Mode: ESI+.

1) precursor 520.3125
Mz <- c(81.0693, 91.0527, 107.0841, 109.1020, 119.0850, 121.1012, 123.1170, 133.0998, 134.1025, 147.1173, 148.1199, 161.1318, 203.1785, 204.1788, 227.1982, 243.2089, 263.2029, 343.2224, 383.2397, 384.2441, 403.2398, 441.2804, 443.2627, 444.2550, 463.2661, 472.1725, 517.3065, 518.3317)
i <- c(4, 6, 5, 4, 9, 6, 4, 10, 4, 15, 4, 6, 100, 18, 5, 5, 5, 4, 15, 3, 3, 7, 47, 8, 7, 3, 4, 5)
annotation <- c(NA, NA, NA, NA, "C9H11+", "C9H13+", NA, NA, NA, "C11H15+", NA, "C12H17+", "C15H23+", NA, NA, "C18H27+", NA, NA, "C21H35O6+ loss of C4H11NO4", NA, NA, NA, "C23H39O8+ loss of C2H7NO2", NA, NA, NA, NA, NA)
ID: Tentative composition C25H46NO10+. (p = 0.70). RT 6.1 min.

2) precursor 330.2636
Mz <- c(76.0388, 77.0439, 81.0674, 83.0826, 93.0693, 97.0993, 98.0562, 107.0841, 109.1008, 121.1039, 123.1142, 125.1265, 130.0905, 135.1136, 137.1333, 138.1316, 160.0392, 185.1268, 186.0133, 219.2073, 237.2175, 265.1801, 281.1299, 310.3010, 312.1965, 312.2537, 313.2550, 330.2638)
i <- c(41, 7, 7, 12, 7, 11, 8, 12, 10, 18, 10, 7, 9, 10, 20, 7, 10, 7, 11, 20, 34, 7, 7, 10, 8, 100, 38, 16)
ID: Composition C18H36NO4+; not identified further. A better scan would help confirm this. RT 6.1 min.

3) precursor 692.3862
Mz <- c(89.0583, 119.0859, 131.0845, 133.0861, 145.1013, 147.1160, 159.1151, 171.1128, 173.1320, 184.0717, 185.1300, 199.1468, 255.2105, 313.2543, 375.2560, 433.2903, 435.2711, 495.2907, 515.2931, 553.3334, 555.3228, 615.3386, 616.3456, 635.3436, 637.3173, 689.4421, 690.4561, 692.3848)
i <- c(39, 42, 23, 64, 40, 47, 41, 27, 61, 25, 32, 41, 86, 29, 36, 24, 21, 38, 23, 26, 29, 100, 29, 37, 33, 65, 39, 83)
annotation <- c(NA, "C9H11+", "C10H11+", "C6H13O3+", "C11H13+", "C11H15+", NA, NA, "C13H17+", "C9H12O4+•", NA, "C15H19+", "C19H27+", NA, "C26H33NO+•", NA, "C25H39O6+", NA, NA, "C30H49O9+ loss of C3H9NO5", NA, "C31H51O12+ loss of C2H7NO2", "C31H52O12+•", NA, NA, NA, NA, "precursor")
ID: Tentative composition C33H58NO14+. A better scan would help confirm this. (p = 0.79). RT 6.1 min.

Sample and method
Organism: Homo sapiens
Mass spectrometer: maXis
Preparation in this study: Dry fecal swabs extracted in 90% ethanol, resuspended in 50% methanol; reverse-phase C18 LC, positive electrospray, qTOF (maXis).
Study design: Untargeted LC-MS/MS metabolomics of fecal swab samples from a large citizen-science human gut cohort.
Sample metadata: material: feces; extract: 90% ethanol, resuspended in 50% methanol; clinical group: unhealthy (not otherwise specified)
Dataset: AmericanGut3K dataset
Tags: Fecal
Accession: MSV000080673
